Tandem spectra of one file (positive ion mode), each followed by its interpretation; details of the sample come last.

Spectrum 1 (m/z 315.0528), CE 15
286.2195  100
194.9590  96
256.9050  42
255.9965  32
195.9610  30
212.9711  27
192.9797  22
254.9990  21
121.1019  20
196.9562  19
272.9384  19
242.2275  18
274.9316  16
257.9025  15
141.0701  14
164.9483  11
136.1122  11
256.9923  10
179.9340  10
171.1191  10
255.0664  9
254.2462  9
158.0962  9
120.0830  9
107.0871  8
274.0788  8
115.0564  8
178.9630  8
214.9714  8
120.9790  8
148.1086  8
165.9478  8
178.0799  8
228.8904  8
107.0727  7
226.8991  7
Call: No annotation. Observed at 13.3 min.

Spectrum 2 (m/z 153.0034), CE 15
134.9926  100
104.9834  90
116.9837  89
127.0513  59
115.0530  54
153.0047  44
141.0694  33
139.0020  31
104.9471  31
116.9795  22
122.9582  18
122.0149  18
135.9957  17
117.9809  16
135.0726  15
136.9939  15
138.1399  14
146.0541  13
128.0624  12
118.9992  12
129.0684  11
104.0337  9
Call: Ion C4H9O2S2+, likely [M+H]+ of C4H8O2S2; structure open. Observed at 13.4 min.

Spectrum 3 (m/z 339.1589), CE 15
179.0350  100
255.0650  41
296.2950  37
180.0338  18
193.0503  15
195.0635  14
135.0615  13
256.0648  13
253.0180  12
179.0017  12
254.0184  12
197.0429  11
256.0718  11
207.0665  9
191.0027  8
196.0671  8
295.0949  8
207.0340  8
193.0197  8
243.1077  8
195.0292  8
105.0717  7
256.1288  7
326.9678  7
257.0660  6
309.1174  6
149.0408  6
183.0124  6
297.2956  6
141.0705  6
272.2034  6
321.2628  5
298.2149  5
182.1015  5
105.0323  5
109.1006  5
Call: Ion formula probably C21H23O4+. (p = 0.57). Observed at 13.7 min.
Chance of each structure for C21H22O4 [M+H]+: Tephrinone, COc1cc(O)c2c(c1CC=C(C)C)OC(c1ccccc1)CC2=O, p=18%; CC(C)=CCc1c(O)c(C)c2c(c1O)C(=O)CC(c1ccccc1)O2, p=3%; none of these, p=79%

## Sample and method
Mass spectrometer: Waters SYNAPT G2-S
